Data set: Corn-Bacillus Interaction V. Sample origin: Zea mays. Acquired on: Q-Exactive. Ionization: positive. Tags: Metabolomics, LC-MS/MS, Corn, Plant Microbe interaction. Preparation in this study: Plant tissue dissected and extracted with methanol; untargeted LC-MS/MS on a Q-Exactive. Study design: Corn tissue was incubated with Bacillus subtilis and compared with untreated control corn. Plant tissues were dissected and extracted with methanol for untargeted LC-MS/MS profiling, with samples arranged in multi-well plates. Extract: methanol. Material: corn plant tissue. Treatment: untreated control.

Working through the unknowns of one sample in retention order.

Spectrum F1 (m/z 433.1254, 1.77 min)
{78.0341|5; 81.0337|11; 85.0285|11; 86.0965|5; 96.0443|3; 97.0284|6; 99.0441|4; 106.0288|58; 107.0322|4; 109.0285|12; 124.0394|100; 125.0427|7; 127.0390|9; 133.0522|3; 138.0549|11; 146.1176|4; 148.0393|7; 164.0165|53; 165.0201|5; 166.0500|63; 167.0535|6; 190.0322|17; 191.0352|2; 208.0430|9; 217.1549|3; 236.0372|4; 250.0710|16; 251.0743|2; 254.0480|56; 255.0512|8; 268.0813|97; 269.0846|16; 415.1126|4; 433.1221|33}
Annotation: Low-mass fragments fit 86.0965 C5H12N+, 85.0285 C4H5O2+. Tentative formulas, best first: C17H25N2O9S+ (score 0.18, explains 100%); C21H25N2O4S2+ (score 0.13, explains 100%). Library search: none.

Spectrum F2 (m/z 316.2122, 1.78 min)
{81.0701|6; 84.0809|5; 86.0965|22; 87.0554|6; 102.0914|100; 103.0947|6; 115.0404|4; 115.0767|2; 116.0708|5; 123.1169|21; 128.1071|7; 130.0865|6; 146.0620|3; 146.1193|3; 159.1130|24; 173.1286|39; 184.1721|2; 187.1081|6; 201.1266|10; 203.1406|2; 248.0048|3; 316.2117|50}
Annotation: Best ion formula, uncertain: C16H30NO5+. This scan alone may not settle the call.
Peaks: 81.0701 C6H9+; 84.0809 C5H10N+; 86.0965 C5H12N+; 102.0914 C5H12NO+; 116.0708 C5H10NO2+; 123.1169 C9H15+ (loss of C7H15NO5); 128.1071 C7H14NO+ (loss of C9H16O4); 130.0865 C6H12NO2+ (loss of C10H18O3); 201.1266 C14H17O+ (loss of C2H13NO4); 316.2117 precursor

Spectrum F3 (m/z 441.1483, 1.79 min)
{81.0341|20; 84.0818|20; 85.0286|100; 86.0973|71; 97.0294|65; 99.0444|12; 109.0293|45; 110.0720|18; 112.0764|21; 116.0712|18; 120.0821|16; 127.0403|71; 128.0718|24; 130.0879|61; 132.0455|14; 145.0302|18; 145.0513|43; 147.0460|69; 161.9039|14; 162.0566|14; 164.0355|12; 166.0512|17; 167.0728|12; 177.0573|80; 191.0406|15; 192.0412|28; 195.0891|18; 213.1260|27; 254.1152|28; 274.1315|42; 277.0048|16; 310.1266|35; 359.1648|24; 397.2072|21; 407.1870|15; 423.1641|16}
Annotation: Low-mass fragments fit 116.0712 C5H10NO2+, 112.0764 C6H10NO+, 109.0293 C6H5O2+, 99.0444 C5H7O2+, 97.0294 C5H5O2+, 86.0973 C5H12N+, 85.0286 C4H5O2+, 84.0818 C5H10N+, 81.0341 C5H5O+. No confident formula. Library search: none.

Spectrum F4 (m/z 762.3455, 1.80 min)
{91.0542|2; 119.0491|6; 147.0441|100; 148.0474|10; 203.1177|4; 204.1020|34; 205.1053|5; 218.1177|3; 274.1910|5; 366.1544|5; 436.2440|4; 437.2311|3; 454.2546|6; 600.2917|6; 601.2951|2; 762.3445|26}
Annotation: C37H52N3O14+; most likely C37H51N3O14 as [M+H]+. No structure assigned.
Peaks: 119.0491 C8H7O+; 147.0441 C9H7O2+; 203.1177 C12H15N2O+; 204.1020 C12H14NO2+; 274.1910 C16H24N3O+; 366.1544 C18H24NO7+; 436.2440 C22H34N3O6+; 454.2546 C22H36N3O7+; 600.2917 C31H42N3O9+ (loss of C6H10O5); 762.3445 precursor
Structure candidates for C37H51N3O14 [M+H]+, most likely first: O=C(C=Cc1ccc(OC2OC(CO)C(O)C(O)C2O)cc1)NCCCCNCCCNC(=O)C=Cc1ccc(OC2OC(CO)C(O)C(O)C2O)cc1 (in silico), p=13%; none of these, p=87%

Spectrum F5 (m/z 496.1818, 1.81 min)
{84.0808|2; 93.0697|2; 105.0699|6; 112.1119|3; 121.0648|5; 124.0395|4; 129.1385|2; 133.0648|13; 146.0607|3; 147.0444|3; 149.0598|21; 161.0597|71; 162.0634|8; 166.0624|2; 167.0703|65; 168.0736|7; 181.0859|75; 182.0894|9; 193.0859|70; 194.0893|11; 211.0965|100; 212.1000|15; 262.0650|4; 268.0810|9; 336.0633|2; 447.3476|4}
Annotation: Best ion formula, uncertain: C23H30NO11+.
Peaks: 105.0699 C8H9+; 121.0648 C8H9O+; 133.0648 C9H9O+; 149.0598 C9H9O2+; 161.0597 C10H9O2+; 167.0703 C9H11O3+; 181.0859 C10H13O3+; 193.0859 C11H13O3+; 211.0965 C11H15O4+; 268.0810 C12H14NO6+

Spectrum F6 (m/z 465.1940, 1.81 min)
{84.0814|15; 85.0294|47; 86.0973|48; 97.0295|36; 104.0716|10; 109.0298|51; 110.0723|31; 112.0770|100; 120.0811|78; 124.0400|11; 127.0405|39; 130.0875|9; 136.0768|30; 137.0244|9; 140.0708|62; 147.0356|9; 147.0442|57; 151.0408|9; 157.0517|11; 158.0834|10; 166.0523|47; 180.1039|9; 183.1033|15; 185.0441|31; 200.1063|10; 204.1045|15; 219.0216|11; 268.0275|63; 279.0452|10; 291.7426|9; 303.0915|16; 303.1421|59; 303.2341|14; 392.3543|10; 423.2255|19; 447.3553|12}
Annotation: Mass differences fit C6H10O5 to 303.1421. Low-mass fragments fit 136.0768 C8H10NO+, 124.0400 C6H6NO2+, 120.0811 C8H10N+, 104.0716 C4H10NO2+, 97.0295 C5H5O2+, 86.0973 C5H12N+, 85.0294 C4H5O2+, 84.0814 C5H10N+. No confident formula. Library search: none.

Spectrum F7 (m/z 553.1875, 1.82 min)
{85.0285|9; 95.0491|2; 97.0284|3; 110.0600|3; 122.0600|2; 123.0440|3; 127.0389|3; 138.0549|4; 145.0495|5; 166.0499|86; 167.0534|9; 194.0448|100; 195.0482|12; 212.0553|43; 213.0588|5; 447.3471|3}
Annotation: [M+NH4]+ of C21H29NO15; a weak lead is DIBOA dihexose, COc1ccc2c(c1)OC(OC1OC(CO)C(O)C(OC3OC(CO)C(O)C(O)C3O)C1O)C(=O)N2O or something close to it. Likely class: Benzoxazines.
Peaks: 85.0285 C4H5O2+; 145.0495 C6H9O4+; 166.0499 C8H8NO3+; 194.0448 C9H8NO4+; 212.0553 C9H10NO5+
Structure candidates for C21H29NO15 [M+NH4]+, most likely first: DIBOA dihexose, COc1ccc2c(c1)OC(OC1OC(CO)C(O)C(OC3OC(CO)C(O)C(O)C3O)C1O)C(=O)N2O, p=26%; COc1ccc2c(c1)OC(OC1OC(CO)C(O)C(O)C1O)C(=O)N2OC1OC(CO)C(O)C(O)C1O, p=13%; COc1ccc2c(c1)OC(OC1OC(COC3OC(CO)C(O)C(O)C3O)C(O)C(O)C1O)C(=O)N2O (in silico), p=5%; COc1ccc2c(c1)OC(OC1OC(CO)C(OC3OC(CO)C(O)C(O)C3O)C(O)C1O)C(=O)N2O (in silico), p=3%; DIMBOA + O-Hex-Hex, COc1ccc2c(c1)OC(OC1OC(CO)C(O)C(O)C1OC1OC(CO)C(O)C(O)C1O)C(=O)N2O (in silico), p=3%; none of these, p=50%

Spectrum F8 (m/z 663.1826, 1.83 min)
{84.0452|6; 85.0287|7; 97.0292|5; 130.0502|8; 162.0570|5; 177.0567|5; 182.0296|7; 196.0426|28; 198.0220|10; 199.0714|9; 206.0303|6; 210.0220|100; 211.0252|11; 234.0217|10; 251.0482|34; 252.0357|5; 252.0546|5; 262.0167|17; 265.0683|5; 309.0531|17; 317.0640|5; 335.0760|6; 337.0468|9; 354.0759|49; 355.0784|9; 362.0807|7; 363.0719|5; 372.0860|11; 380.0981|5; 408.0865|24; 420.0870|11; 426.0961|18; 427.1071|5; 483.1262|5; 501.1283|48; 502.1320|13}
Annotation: Best ion formula, uncertain: C25H35N4O15S+.
Peaks: 84.0452 C4H6NO+; 85.0287 C4H5O2+; 97.0292 C5H5O2+; 130.0502 C5H8NO3+; 182.0296 C4H8NO7+; 196.0426 C9H10NO2S+; 198.0220 C8H8NO3S+; 199.0714 C8H11N2O4+; 206.0303 C6H8NO7+; 210.0220 C9H8NO3S+; 252.0357 C7H10NO9+; 426.0961 C17H20N3O8S+; 501.1283 C19H25N4O10S+ (loss of C6H10O5)

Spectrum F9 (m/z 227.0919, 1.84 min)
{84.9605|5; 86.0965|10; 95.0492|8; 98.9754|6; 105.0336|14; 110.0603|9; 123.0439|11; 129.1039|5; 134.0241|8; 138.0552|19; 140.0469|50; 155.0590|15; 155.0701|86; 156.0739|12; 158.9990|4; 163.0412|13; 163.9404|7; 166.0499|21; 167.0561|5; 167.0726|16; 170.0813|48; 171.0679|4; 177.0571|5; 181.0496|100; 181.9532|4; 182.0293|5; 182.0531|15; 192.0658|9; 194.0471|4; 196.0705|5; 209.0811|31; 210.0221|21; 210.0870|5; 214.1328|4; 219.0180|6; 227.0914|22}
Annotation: C11H15O5+; most likely C11H14O5 as [M+H]+. No structure assigned.
Peaks: 95.0492 C6H7O+ (loss of C5H8O4); 105.0336 C7H5O+ (loss of C4H10O4); 123.0439 C7H7O2+ (loss of C4H8O3); 140.0469 C7H8O3+•; 155.0701 C8H11O3+ (loss of C3H4O2); 181.0496 C9H9O4+ (loss of C2H6O); 209.0811 C11H13O4+ (loss of H2O); 227.0914 precursor
Structure candidates for C11H14O5 [M+H]+, most likely first: COc1cc(C(=O)CCO)cc(OC)c1O, p=15%; none of these, p=85%

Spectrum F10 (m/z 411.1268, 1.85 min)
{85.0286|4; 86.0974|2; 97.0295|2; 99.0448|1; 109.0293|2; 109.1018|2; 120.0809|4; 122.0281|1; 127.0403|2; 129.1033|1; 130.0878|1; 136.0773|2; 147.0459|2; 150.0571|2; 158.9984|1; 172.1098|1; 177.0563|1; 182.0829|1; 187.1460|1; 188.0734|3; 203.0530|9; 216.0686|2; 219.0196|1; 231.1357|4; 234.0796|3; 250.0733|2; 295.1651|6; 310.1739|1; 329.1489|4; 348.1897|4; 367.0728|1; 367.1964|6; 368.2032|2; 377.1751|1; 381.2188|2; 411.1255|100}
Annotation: Low-mass fragments fit 129.1033 C6H13N2O+, 120.0809 C8H10N+, 109.1018 C8H13+, 109.0293 C6H5O2+, 99.0448 C5H7O2+, 97.0295 C5H5O2+, 86.0974 C5H12N+, 85.0286 C4H5O2+. No confident formula. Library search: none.

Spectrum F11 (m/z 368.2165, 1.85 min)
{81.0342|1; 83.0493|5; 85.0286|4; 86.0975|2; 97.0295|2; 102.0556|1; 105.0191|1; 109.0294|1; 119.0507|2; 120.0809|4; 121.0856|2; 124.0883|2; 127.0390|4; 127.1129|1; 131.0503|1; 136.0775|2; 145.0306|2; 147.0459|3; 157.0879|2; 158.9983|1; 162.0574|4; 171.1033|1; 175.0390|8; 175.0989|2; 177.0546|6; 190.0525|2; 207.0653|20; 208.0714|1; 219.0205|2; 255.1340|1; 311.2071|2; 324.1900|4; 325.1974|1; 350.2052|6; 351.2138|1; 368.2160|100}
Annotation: C16H31N3NaO5+; most likely C16H31N3O5 as [M+Na]+. No structure assigned. Another ion of the same compound would help confirm this.
Peaks: 81.0342 C5H5O+; 83.0493 C5H7O+; 85.0286 C4H5O2+; 86.0975 C5H12N+; 97.0295 C5H5O2+; 102.0556 C4H8NO2+; 105.0191 C3H5O4+; 109.0294 C6H5O2+; 120.0809 C8H10N+; 127.0390 C6H7O3+; 127.1129 C8H15O+; 131.0503 C9H7O+; 175.0390 C10H7O3+ (loss of C6H24N3NaO2); 175.0989 C11H13NO+•; 177.0546 C10H9O3+ (loss of C6H22N3NaO2); 350.2052 C16H29N3NaO4+ (loss of H2O); 368.2160 precursor

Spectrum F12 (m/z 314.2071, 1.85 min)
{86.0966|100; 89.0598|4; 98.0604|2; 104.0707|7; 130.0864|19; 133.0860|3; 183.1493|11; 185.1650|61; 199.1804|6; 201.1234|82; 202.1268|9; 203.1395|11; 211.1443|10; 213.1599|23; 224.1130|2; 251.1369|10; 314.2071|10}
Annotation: C15H28N3O4+; most likely C15H27N3O4 as [M+H]+. No structure assigned.
Peaks: 86.0966 C5H12N+; 104.0707 C4H10NO2+; 130.0864 C6H12NO2+ (loss of C9H16N2O2); 183.1493 C10H19N2O+ (loss of C5H9NO3); 185.1650 C10H21N2O+ (loss of C5H7NO3); 199.1804 C11H23N2O+ (loss of C4H5NO3); 201.1234 C9H17N2O3+ (loss of C6H11NO); 203.1395 C9H19N2O3+ (loss of C6H9NO); 211.1443 C11H19N2O2+ (loss of C4H9NO2); 213.1599 C11H21N2O2+ (loss of C4H7NO2); 314.2071 precursor

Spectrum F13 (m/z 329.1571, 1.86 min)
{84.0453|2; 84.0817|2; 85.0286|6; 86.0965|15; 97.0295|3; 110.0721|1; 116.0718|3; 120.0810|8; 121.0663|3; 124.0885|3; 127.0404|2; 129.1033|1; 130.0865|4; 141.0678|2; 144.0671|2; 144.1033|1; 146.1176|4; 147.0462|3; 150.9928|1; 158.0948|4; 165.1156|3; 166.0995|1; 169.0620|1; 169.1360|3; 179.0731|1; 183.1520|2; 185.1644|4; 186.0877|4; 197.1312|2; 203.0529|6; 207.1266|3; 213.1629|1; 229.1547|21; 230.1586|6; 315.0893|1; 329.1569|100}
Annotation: Low-mass fragments fit 129.1033 C6H13N2O+, 120.0810 C8H10N+, 97.0295 C5H5O2+, 86.0965 C5H12N+, 85.0286 C4H5O2+, 84.0817 C5H10N+, 84.0453 C4H6NO+. Tentative formulas, best first: C12H21N6O5+ (score 0.08, explains 75%). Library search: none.

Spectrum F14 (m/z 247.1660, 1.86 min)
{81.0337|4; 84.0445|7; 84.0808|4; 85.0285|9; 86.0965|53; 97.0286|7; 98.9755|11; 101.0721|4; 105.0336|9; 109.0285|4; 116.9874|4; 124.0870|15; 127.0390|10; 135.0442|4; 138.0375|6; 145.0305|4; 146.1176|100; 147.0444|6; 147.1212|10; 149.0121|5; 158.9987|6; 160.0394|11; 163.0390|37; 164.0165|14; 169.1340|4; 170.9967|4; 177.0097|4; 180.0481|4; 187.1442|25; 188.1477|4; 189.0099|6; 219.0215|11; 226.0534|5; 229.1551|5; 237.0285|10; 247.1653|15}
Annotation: Best ion formula, uncertain: C11H23N2O4+. Likely class: Carboxylic acids and derivatives.
Peaks: 81.0337 C5H5O+ (loss of C6H18N2O3); 84.0445 C4H6NO+ (loss of C7H17NO3); 84.0808 C5H10N+ (loss of C6H13NO4); 85.0285 C4H5O2+ (loss of C7H18N2O2); 86.0965 C5H12N+ (loss of C6H11NO4); 97.0286 C5H5O2+ (loss of C6H18N2O2); 105.0336 C7H5O+ (loss of C4H18N2O3); 109.0285 C6H5O2+ (loss of C5H18N2O2); 127.0390 C6H7O3+ (loss of C5H16N2O); 146.1176 C7H16NO2+ (loss of C4H7NO2); 187.1442 C9H19N2O2+ (loss of C2H4O2); 229.1551 C11H21N2O3+ (loss of H2O); 247.1653 precursor

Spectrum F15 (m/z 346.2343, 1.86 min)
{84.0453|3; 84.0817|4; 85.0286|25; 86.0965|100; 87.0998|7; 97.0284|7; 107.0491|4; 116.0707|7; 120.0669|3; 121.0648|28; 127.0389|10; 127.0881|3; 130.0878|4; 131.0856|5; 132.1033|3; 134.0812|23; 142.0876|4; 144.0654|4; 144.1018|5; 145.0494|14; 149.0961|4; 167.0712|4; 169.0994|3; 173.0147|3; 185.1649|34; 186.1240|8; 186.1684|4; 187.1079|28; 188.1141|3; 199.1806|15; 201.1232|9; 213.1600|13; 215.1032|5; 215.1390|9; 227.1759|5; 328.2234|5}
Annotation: C16H32N3O5+; most likely C16H31N3O5 as [M+H]+. No structure assigned. This scan alone may not settle the call.
Peaks: 85.0286 C4H5O2+; 86.0965 C5H12N+; 97.0284 C5H5O2+; 116.0707 C5H10NO2+; 121.0648 C8H9O+; 127.0389 C6H7O3+; 131.0856 C10H11+; 134.0812 C5H12NO3+; 144.1018 C7H14NO2+; 145.0494 C6H9O4+; 149.0961 C10H13O+ (loss of C6H19N3O4); 167.0712 C9H11O3+ (loss of C7H21N3O2); 185.1649 C10H21N2O+ (loss of C6H11NO4); 186.1240 C8H16N3O2+ (loss of C8H16O3); 187.1079 C8H15N2O3+ (loss of C8H17NO2); 199.1806 C11H23N2O+ (loss of C5H9NO4); 201.1232 C9H17N2O3+ (loss of C7H15NO2); 213.1600 C11H21N2O2+ (loss of C5H11NO3); 215.1032 C9H15N2O4+ (loss of C7H17NO); 215.1390 C10H19N2O3+ (loss of C6H13NO2); 227.1759 C12H23N2O2+ (loss of C4H9NO3); 328.2234 C16H30N3O4+ (loss of H2O)
